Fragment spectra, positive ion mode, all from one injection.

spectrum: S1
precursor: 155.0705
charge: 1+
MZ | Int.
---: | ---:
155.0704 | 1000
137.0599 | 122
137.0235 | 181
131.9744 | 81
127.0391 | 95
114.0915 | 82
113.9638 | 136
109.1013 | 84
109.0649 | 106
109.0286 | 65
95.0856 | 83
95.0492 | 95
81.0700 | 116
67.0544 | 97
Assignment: Losses from the precursor: H2O to 137.0599, CH2O2 to 109.0649, C2H4O2 to 95.0492, C2H2O3 to 81.0700. Small ions: 137.0599 C8H9O2+, 127.0391 C6H7O3+, 109.0649 C7H9O+, 109.0286 C6H5O2+, 95.0856 C7H11+, 95.0492 C6H7O+, 81.0700 C6H9+, 67.0544 C5H7+. Observed at 4.1 min.

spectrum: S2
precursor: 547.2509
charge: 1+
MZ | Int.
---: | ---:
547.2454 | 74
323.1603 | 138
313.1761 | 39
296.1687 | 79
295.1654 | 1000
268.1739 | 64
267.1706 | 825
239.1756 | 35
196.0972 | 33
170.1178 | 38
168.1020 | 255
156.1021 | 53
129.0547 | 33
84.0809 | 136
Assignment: Ranked ion formulas (unconfirmed): C24H39N2O12+ (91% of fragment height); C25H43N2O7S2+ (100% of fragment height). Under C24H39N2O12+: fragments: 323.1603 C16H23N2O5+, 295.1654 C15H23N2O4+, 267.1706 C14H23N2O3+, 168.1020 C9H14NO2+, 156.1021 C8H14NO2+, 84.0809 C5H10N+. Observed at 4.1 min.

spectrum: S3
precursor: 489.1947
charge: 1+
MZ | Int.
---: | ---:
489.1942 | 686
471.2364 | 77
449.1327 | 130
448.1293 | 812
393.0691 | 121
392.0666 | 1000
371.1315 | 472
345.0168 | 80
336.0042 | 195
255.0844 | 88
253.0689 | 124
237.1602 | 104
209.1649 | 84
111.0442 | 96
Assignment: The ion is C20H34NaO12+. A better scan would help confirm this. Some main peaks are unassigned, so the spectrum may be mixed. Observed at 4.1 min.

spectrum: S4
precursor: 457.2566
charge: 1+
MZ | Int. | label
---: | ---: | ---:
457.2563 | 1000 | precursor
439.2441 | 9 | 
421.2344 | 8 | 
328.1640 | 44 | C18H25NaO4+•
327.1567 | 45 | C18H24NaO4+
321.1670 | 13 | C16H26NaO5+
299.1622 | 8 | 
289.1411 | 14 | C15H22NaO4+
192.0756 | 116 | 
191.0680 | 261 | C9H12NaO3+
161.0573 | 11 | C8H10NaO2+
152.0808 | 19 | 
Assignment: Likely formula C25H38O6 ([M+Na]+, ion C25H38NaO6+). (p = 0.83). Observed at 4.1 min.

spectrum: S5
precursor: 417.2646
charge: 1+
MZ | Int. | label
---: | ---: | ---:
399.2534 | 254 | C25H35O4+
381.2426 | 235 | C25H33O3+
281.1753 | 271 | C16H25O4+
263.1642 | 473 | C16H23O3+
137.0962 | 1000 | C9H13O+
135.0805 | 160 | C9H11O+
119.0856 | 364 | C9H11+
107.0856 | 136 | C8H11+
97.0649 | 136 | C6H9O+
95.0856 | 515 | C7H11+
95.0492 | 111 | C6H7O+
93.0700 | 876 | C7H9+
85.0648 | 901 | C5H9O+
81.0700 | 137 | C6H9+
Assignment: Tentative composition C25H37O5+. (p = 0.59). Observed at 4.1 min.

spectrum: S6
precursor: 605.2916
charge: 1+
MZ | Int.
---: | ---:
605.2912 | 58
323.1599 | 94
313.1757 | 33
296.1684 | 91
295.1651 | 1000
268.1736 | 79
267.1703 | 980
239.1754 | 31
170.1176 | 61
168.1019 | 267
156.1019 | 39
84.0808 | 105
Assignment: Small ions: 170.1176 C9H16NO2+, 84.0808 C5H10N+. Observed at 4.2 min.

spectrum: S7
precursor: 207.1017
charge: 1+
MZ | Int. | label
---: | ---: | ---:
207.1014 | 101 | precursor
190.0861 | 118 | 
189.0908 | 114 | C12H13O2+
177.0884 | 356 | 
171.0804 | 115 | C12H11O+
162.0550 | 172 | 
161.0962 | 332 | C11H13O+
147.1169 | 78 | 
147.0805 | 149 | C10H11O+
145.0649 | 97 | C10H9O+
135.0441 | 1000 | C8H7O2+
133.0649 | 333 | C9H9O+
121.0285 | 240 | C7H5O2+
84.9598 | 97 | 
Assignment: The ion is C12H15O3+. A better scan would help confirm this. (p = 0.98). Observed at 4.2 min.

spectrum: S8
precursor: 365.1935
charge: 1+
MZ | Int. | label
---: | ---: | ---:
365.1933 | 1000 | precursor
348.1850 | 24 | 
347.2300 | 47 | 
347.1827 | 203 | C18H28NaO5+
329.2101 | 31 | 
194.0450 | 75 | 
159.1169 | 22 | C12H15+
139.0755 | 54 | C8H11O2+
133.1014 | 25 | 
121.1013 | 30 | 
107.0856 | 33 | C8H11+
95.0856 | 34 | C7H11+
93.0700 | 30 | C7H9+
81.0700 | 32 | C6H9+
Assignment: Tentative composition C18H30NaO6+. (p = 0.85). Observed at 4.4 min.

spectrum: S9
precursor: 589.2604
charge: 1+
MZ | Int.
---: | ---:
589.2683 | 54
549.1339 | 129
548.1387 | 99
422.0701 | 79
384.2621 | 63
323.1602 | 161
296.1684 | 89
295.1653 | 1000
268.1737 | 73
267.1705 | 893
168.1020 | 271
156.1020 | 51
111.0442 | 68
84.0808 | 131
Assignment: Small ions: 156.1020 C8H14NO2+, 111.0442 C6H7O2+, 84.0808 C5H10N+. Observed at 4.4 min.

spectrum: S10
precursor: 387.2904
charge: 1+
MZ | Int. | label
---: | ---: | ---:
293.2111 | 233 | C18H29O3+
248.1705 | 103 | 
247.1672 | 1000 | 
196.1335 | 174 | 
172.1334 | 127 | 
154.1228 | 236 | 
149.1327 | 571 | C11H17+
133.1013 | 127 | 
121.1013 | 228 | 
109.1013 | 128 | C8H13+
107.0856 | 302 | C8H11+
95.0856 | 186 | C7H11+
93.0700 | 218 | C7H9+
81.0700 | 125 | C6H9+
Assignment: Tentative composition C25H39O3+. A better scan would help confirm this. (p = 0.82). Observed at 4.5 min.

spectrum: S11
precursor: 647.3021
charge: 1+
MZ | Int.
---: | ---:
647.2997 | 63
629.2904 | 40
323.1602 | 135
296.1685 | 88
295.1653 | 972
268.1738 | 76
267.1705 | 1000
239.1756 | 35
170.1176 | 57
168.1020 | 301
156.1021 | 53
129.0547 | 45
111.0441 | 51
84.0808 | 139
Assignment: Ranked ion formulas (unconfirmed): C33H47N2O9S+ (98% of fragment height). Small ions: 170.1176 C9H16NO2+, 156.1021 C8H14NO2+, 111.0441 C6H7O2+, 84.0808 C5H10N+. Observed at 4.5 min.

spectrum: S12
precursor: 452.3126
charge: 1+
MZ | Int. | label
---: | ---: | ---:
452.3118 | 132 | precursor
325.2122 | 34 | 
213.1315 | 37 | 
212.1282 | 522 | C11H18NO3+
184.1333 | 398 | C10H18NO2+
101.1154 | 35 | 
100.1121 | 1000 | C6H14N+
70.0652 | 226 | C4H8N+
Assignment: Likely formula C24H41N3O5 ([M+H]+, ion C24H42N3O5+). Class: Peptidomimetics. (p = 0.81). Observed at 4.5 min.

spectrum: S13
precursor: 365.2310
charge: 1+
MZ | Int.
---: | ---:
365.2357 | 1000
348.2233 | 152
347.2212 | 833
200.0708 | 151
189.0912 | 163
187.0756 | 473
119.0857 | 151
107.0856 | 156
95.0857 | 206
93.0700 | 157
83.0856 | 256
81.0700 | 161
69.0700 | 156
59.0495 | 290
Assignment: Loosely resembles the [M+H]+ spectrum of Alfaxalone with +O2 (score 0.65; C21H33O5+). Losses from the precursor: H2O to 347.2212. Small ions: 119.0857 C9H11+, 107.0856 C8H11+, 95.0857 C7H11+, 93.0700 C7H9+, 83.0856 C6H11+, 81.0700 C6H9+, 69.0700 C5H9+, 59.0495 C3H7O+. Observed at 4.7 min.

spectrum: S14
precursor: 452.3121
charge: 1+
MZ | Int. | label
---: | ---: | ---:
452.3148 | 155 | precursor
325.2124 | 42 | C17H29N2O4+
213.1313 | 43 | 
212.1284 | 536 | C11H18NO3+
184.1334 | 377 | C10H18NO2+
177.0889 | 34 | 
121.1013 | 32 | 
107.0857 | 35 | 
101.1155 | 38 | 
100.1122 | 1000 | C6H14N+
95.0856 | 40 | 
81.0700 | 48 | C6H9+
70.0652 | 206 | C4H8N+
69.0701 | 34 | 
Assignment: Likely formula C24H41N3O5 ([M+H]+, ion C24H42N3O5+). Class: Peptidomimetics. (p = 0.79). Observed at 4.7 min.

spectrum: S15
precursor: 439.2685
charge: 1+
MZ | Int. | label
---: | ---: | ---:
421.2627 | 561 | 
403.2489 | 1000 | C24H35O5+
385.2373 | 598 | C24H33O4+
373.2373 | 583 | C23H33O4+
177.1275 | 796 | C12H17O+
173.1325 | 544 | C13H17+
159.1170 | 940 | C12H15+
149.0963 | 648 | C10H13O+
147.1169 | 559 | C11H15+
133.1013 | 588 | 
121.1013 | 727 | 
107.0857 | 681 | C8H11+
95.0856 | 708 | C7H11+
81.0700 | 807 | C6H9+
Assignment: Likely formula C24H38O7 ([M+H]+, ion C24H39O7+). (p = 0.74). Observed at 4.8 min.

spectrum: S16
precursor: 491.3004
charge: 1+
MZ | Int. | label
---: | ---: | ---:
347.2217 | 1000 | C21H31O4+
329.2112 | 583 | C21H29O3+
289.1050 | 246 | 
191.1068 | 195 | C12H15O2+
139.1119 | 162 | C9H15O+
129.0911 | 197 | C7H13O2+
127.0755 | 511 | C7H11O2+
121.1013 | 187 | 
111.0805 | 237 | C7H11O+
95.0856 | 176 | C7H11+
83.0856 | 580 | C6H11+
81.0700 | 200 | C6H9+
75.0442 | 387 | C3H7O2+
71.0493 | 539 | C4H7O+
Assignment: Tentative composition C28H43O7+. (p = 0.81). Observed at 4.8 min.

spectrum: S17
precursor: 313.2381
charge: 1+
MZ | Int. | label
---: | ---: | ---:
282.1239 | 625 | 
277.2164 | 363 | C18H29O2+
181.0972 | 1000 | 
165.1275 | 272 | C11H17O+
151.1118 | 184 | C10H15O+
147.1169 | 364 | C11H15+
128.1434 | 453 | 
121.1012 | 276 | 
107.0856 | 211 | C8H11+
99.0805 | 365 | C6H11O+
95.0856 | 319 | C7H11+
93.0699 | 203 | C7H9+
81.0700 | 474 | C6H9+
67.0544 | 257 | C5H7+
Assignment: Tentative composition C18H33O4+. Class: Fatty Acyls. (p = 0.86). Observed at 4.8 min.

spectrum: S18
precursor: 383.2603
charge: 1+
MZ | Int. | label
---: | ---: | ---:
383.2581 | 1000 | precursor
365.2474 | 406 | C25H33O2+
213.1638 | 173 | C16H21+
199.1483 | 124 | C15H19+
159.1169 | 136 | C12H15+
147.1169 | 120 | C11H15+
133.1013 | 123 | 
121.1012 | 147 | 
119.0856 | 134 | C9H11+
109.1013 | 115 | C8H13+
107.0856 | 170 | C8H11+
95.0856 | 185 | C7H11+
93.0699 | 123 | C7H9+
81.0709 | 137 | C6H9+
Assignment: Tentative composition C25H35O3+. (p = 0.81). Observed at 4.8 min.

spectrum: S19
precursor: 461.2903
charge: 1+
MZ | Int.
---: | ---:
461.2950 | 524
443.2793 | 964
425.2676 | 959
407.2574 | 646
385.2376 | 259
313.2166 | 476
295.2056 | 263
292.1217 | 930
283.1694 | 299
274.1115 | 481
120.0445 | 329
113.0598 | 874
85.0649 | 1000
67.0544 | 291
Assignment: Losses from the precursor: H2O to 443.2793. Small ions: 113.0598 C6H9O2+, 85.0649 C5H9O+, 67.0544 C5H7+. Observed at 4.9 min.

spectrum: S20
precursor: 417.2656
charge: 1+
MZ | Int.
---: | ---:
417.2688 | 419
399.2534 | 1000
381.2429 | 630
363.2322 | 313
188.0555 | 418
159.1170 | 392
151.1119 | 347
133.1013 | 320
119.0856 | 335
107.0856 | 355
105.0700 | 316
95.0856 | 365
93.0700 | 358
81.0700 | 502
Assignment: Small ions: 159.1170 C12H15+, 151.1119 C10H15O+, 119.0856 C9H11+, 107.0856 C8H11+, 105.0700 C8H9+, 95.0856 C7H11+, 93.0700 C7H9+, 81.0700 C6H9+. Observed at 4.9 min.

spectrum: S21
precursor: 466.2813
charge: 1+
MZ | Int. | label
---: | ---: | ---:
466.2844 | 1000 | precursor
359.2558 | 269 | 
293.2113 | 346 | C18H29O3+
292.1540 | 267 | C16H22NO4+
278.1752 | 576 | C16H24NO3+
260.1648 | 246 | C16H22NO2+
138.0551 | 385 | 
133.1014 | 217 | 
123.0805 | 385 | C8H11O+
120.0445 | 588 | 
107.0856 | 228 | C8H11+
95.0856 | 349 | C7H11+
93.0700 | 221 | C7H9+
81.0700 | 384 | C6H9+
Assignment: Tentative composition C25H40NO7+. A better scan would help confirm this. (p = 0.80). Observed at 4.9 min.

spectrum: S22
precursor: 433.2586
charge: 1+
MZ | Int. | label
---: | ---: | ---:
433.2567 | 1000 | precursor
415.2463 | 649 | 
397.2365 | 505 | C25H33O4+
379.2269 | 336 | C25H31O3+
177.1275 | 333 | C12H17O+
173.1324 | 364 | C13H17+
159.1170 | 412 | C12H15+
133.1012 | 325 | 
121.1013 | 487 | 
119.0856 | 361 | C9H11+
107.0856 | 380 | C8H11+
95.0856 | 502 | C7H11+
93.0700 | 551 | C7H9+
81.0700 | 642 | C6H9+
Assignment: The ion is C25H37O6+. (p = 0.98). Observed at 5.0 min.

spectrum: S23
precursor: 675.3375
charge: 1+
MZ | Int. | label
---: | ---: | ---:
512.2757 | 86 | C28H38N3O6+
356.1684 | 48 | 
355.1652 | 352 | C20H23N2O4+
327.1703 | 182 | C19H23N2O3+
263.1391 | 50 | C14H19N2O3+
235.1442 | 54 | C13H19N2O2+
220.0970 | 320 | C12H14NO3+
193.1055 | 55 | 
192.1020 | 840 | C11H14NO2+
165.1106 | 55 | 
164.1071 | 1000 | C10H14NO+
136.0757 | 84 | C8H10NO+
135.0805 | 188 | C9H11O+
Assignment: Tentative composition C37H47N4O8+. (p = 0.51). Observed at 5.0 min.

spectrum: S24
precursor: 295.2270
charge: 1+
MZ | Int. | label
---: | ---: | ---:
295.2269 | 1000 | precursor
277.2164 | 681 | C18H29O2+
135.1169 | 177 | C10H15+
121.1013 | 169 | 
109.1013 | 186 | C8H13+
107.0856 | 216 | C8H11+
99.0805 | 449 | C6H11O+
97.1013 | 165 | C7H13+
95.0856 | 202 | C7H11+
93.0700 | 192 | C7H9+
83.0856 | 165 | C6H11+
81.0700 | 253 | C6H9+
71.0856 | 410 | C5H11+
67.0544 | 238 | C5H7+
Assignment: Tentatively the lipid FA 18:3;O (C18H30O3, [M+H]+). (p = 0.54). Observed at 5.0 min.

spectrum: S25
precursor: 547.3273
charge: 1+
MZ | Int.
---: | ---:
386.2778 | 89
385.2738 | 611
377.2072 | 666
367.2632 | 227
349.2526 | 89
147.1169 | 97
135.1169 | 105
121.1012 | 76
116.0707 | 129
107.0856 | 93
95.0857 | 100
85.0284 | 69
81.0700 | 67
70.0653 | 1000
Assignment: Losses from the precursor: C6H10O5 to 385.2738, C6H12O6 to 367.2632. Small ions: 147.1169 C11H15+, 135.1169 C10H15+, 116.0707 C5H10NO2+, 107.0856 C8H11+, 95.0857 C7H11+, 85.0284 C4H5O2+, 81.0700 C6H9+, 70.0653 C4H8N+. Observed at 5.0 min.

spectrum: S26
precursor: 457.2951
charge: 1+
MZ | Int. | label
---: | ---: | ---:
439.2915 | 503 | 
189.0913 | 510 | C12H13O2+
174.0551 | 1000 | 
163.1118 | 391 | C11H15O+
145.1013 | 627 | C11H13+
135.1169 | 387 | C10H15+
123.1169 | 421 | 
121.1013 | 591 | 
109.1013 | 795 | C8H13+
107.0856 | 749 | C8H11+
99.0805 | 481 | C6H11O+
95.0856 | 750 | C7H11+
93.0700 | 494 | C7H9+
81.0700 | 835 | C6H9+
Assignment: Tentative composition C28H41O5+. (p = 0.76). Observed at 5.1 min.

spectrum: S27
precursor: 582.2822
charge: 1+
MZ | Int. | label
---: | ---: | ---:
553.3790 | 78 | 
482.3052 | 72 | 
454.3102 | 103 | 
412.1947 | 73 | 
411.1915 | 462 | C23H27N2O5+
264.1233 | 33 | 
195.1212 | 86 | 
194.1177 | 150 | C11H16NO2+
157.0972 | 59 | C7H13N2O2+
116.0707 | 35 | 
70.0652 | 1000 | C4H8N+
58.0655 | 47 | C3H8N+
Assignment: Likely formula C31H39N3O8 ([M+H]+, ion C31H40N3O8+). Another ion of the same compound would help confirm this. (p = 0.72). Observed at 5.2 min.

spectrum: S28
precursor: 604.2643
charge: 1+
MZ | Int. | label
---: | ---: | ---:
604.2626 | 1000 | precursor
575.3602 | 61 | 
476.2932 | 21 | 
458.1977 | 88 | 
457.1945 | 636 | C22H30N2NaO7+
401.2605 | 34 | C27H33N2O+
357.1418 | 35 | C17H22N2NaO5+
310.1451 | 45 | 
309.1420 | 672 | C13H22N2NaO5+
212.0894 | 245 | C8H15NNaO4+
138.0526 | 40 | C5H9NNaO2+
Assignment: Likely formula C31H39N3O8 ([M+Na]+, ion C31H39N3NaO8+). (p = 0.77). Observed at 5.2 min.

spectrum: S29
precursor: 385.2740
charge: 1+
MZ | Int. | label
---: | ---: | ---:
385.2758 | 1000 | precursor
367.2651 | 580 | 
283.1698 | 260 | C19H23O2+
147.1169 | 203 | C11H15+
145.1013 | 193 | C11H13+
135.1169 | 276 | C10H15+
133.1013 | 210 | 
121.1013 | 315 | 
119.0856 | 240 | C9H11+
109.1013 | 271 | C8H13+
107.0856 | 379 | C8H11+
95.0856 | 414 | C7H11+
93.0700 | 224 | C7H9+
81.0700 | 335 | C6H9+
Assignment: [M+H-H2O]+ of C25H38O4, probably terpestacin, CC1=CCC2(C)C(=O)C(O)=C(C(C)CO)C2CC=C(C)C(O)CCC(C)=CCC1. Class: Prenol lipids. (p = 0.75). Observed at 5.2 min.
Structure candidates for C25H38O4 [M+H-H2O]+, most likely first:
  terpestacin, CC1=CCC2(C)C(=O)C(O)=C(C(C)CO)C2CC=C(C)C(O)CCC(C)=CCC1 (0.75)
  something else (0.25)

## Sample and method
Source: Alternaria
Instrument: Q Exactive
Preparation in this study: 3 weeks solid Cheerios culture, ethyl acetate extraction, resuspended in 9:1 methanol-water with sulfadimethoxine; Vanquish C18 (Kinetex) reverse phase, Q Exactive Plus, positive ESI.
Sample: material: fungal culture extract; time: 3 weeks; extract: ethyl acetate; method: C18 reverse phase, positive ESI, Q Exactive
Study: Chemical and Genetic Fungal Diversity
